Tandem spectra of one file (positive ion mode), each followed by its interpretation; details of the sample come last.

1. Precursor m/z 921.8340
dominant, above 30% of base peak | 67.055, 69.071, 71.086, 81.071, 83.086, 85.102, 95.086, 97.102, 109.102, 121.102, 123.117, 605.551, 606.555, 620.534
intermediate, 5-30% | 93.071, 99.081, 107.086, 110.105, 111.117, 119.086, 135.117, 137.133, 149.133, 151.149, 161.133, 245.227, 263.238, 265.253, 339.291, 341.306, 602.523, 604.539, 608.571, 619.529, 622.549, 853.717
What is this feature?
Ion formula probably C57H110NO7+. It comes off at 19.7 min. Energy setting: 27.5.

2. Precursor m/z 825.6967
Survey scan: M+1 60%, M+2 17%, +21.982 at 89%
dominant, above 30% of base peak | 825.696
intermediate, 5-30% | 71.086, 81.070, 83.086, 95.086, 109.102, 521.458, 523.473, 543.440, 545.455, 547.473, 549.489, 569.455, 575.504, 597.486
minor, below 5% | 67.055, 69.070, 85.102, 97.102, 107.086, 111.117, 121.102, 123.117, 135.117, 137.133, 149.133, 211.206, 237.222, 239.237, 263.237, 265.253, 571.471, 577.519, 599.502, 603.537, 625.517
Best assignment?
Ion C51H94NaO6+, likely [M+Na]+ of C51H94O6; structure open. Class: Glycerolipids. Estimated probability 0.83. It comes off at 19.6 min. Energy setting: 27.5.
Peaks: 67.055: C5H7+; 69.070: C5H9+; 71.086: C5H11+; 81.070: C6H9+; 83.086: C6H11+; 85.102: C6H13+; 95.086: C7H11+; 97.102: C7H13+; 107.086: C8H11+; 109.102: C8H13+; 111.117: C8H15+; 137.133: C10H17+; 211.206: C14H27O+; 237.222: C16H29O+; 239.237: C16H31O+; 265.253: C18H33O+; 543.440: C33H60NaO4+; 545.455: C33H62NaO4+; 569.455: C35H62NaO4+; 571.471: C35H64NaO4+; 577.519: C35H70NaO4+; 597.486: C37H66NaO4+; 599.502: C37H68NaO4+; 625.517: C39H70NaO4+; 825.696: C51H94NaO6+ precursor

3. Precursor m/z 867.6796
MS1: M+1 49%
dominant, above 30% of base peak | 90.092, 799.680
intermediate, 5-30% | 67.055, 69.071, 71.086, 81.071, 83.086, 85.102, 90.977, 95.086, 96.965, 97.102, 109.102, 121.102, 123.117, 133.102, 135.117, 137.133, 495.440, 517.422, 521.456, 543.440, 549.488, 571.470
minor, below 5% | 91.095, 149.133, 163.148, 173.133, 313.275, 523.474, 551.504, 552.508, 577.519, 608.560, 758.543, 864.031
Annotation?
Low-mass fragments fit 137.133 C10H17+, 133.102 C10H13+, 109.102 C8H13+, 97.102 C7H13+, 95.086 C7H11+, 90.092 C4H12NO+, 85.102 C6H13+, 83.086 C6H11+, 81.071 C6H9+, 71.086 C5H11+, 69.071 C5H9+, 67.055 C5H7+. It comes off at 19.6 min. Energy setting: 27.5.

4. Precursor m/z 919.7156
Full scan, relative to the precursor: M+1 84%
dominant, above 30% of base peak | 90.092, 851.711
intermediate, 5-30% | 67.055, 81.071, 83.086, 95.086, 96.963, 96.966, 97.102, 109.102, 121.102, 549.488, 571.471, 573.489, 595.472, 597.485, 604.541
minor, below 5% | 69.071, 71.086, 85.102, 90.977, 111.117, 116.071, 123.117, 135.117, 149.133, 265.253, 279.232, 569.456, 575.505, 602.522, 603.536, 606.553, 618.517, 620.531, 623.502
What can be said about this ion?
Composition C57H100KO6+; not identified further. Another ion of the same compound would help confirm this. It comes off at 19.7 min. Energy setting: 27.5.

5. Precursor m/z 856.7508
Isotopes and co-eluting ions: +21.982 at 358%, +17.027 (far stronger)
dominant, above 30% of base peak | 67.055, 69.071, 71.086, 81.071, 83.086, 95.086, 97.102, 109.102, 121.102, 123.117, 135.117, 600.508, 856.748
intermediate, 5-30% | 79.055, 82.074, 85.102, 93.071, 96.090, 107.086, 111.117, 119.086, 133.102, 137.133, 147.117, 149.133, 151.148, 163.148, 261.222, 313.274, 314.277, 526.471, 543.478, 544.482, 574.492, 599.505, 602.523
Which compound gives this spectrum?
Ion formula probably C55H99O6+. It comes off at 19.6 min. Energy setting: 27.5.

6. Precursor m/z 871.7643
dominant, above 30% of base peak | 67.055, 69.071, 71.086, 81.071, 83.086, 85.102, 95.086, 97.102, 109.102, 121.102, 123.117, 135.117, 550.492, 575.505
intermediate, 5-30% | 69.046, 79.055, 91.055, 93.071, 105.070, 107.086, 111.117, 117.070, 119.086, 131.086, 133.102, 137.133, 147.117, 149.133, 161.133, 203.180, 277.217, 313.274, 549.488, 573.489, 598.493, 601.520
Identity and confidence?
Low-mass fragments fit 161.133 C12H17+, 147.117 C11H15+, 137.133 C10H17+, 133.102 C10H13+, 131.086 C10H11+, 119.086 C9H11+, 117.070 C9H9+, 111.117 C8H15+, 109.102 C8H13+, 107.086 C8H11+, 105.070 C8H9+, 97.102 C7H13+, 95.086 C7H11+, 93.071 C7H9+, 91.055 C7H7+, 85.102 C6H13+, 83.086 C6H11+, 81.071 C6H9+, 79.055 C6H7+, 71.086 C5H11+, 69.071 C5H9+, 69.046 C3H5N2+, 67.055 C5H7+. Possible markers: 91.055 (benzyl or tropylium). It comes off at 19.6 min. Energy setting: 27.5.

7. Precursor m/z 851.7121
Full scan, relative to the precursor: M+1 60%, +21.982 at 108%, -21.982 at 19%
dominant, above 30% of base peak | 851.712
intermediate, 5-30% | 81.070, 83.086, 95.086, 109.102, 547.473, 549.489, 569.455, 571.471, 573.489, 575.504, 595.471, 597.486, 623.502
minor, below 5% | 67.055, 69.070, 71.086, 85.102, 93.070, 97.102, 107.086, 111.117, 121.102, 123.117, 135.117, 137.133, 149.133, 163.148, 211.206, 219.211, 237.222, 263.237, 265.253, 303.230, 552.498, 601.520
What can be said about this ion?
Ion C53H96NaO6+, likely [M+Na]+ of C53H96O6; structure open. Class: Glycerolipids. Estimated probability 0.88. It comes off at 19.7 min. Energy setting: 27.5.
Peaks: 67.055: C5H7+; 69.070: C5H9+; 71.086: C5H11+; 81.070: C6H9+; 83.086: C6H11+; 85.102: C6H13+; 93.070: C7H9+; 95.086: C7H11+; 97.102: C7H13+; 107.086: C8H11+; 109.102: C8H13+; 111.117: C8H15+; 137.133: C10H17+; 163.148: C12H19+; 211.206: C14H27O+; 219.211: C16H27+; 237.222: C16H29O+; 263.237: C18H31O+; 265.253: C18H33O+; 303.230: C18H32NaO2+; 569.455: C35H62NaO4+; 571.471: C35H64NaO4+; 595.471: C37H64NaO4+; 597.486: C37H66NaO4+; 623.502: C39H68NaO4+; 851.712: C53H96NaO6+ precursor

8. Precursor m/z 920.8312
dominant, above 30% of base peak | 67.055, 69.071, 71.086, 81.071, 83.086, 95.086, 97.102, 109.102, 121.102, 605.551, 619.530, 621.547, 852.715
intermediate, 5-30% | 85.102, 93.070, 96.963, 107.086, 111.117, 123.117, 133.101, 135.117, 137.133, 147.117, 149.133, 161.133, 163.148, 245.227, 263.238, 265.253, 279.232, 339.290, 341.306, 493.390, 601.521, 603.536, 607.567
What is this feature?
Ion formula probably C57H110NO7+. The spectrum may be mixed. It comes off at 19.7 min. Energy setting: 27.5.
Peaks: 67.055: C5H7+; 69.071: C5H9+; 71.086: C5H11+; 81.071: C6H9+; 83.086: C6H11+; 85.102: C6H13+; 93.070: C7H9+; 95.086: C7H11+; 97.102: C7H13+; 107.086: C8H11+; 109.102: C8H13+; 111.117: C8H15+; 133.101: C10H13+; 137.133: C10H17+; 147.117: C11H15+; 161.133: C12H17+; 163.148: C12H19+; 245.227: C18H29+; 263.238: C18H31O+; 265.253: C18H33O+; 279.232: C18H31O2+; 339.290: C21H39O3+; 341.306: C21H41O3+; 493.390: C30H53O5+; 603.536: C39H71O4+; 605.551: C39H73O4+; 619.530: C39H71O5+; 621.547: C39H73O5+

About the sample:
Sample origin: Homo sapiens
MS platform: Thermo Q Exactive Orbitrap
Study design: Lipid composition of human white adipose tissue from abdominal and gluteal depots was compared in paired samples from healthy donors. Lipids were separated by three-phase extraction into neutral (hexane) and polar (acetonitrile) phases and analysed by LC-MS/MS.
Clinical group: healthy
Material: adipose tissue
Extract: hexane phase (neutral lipids)
Sample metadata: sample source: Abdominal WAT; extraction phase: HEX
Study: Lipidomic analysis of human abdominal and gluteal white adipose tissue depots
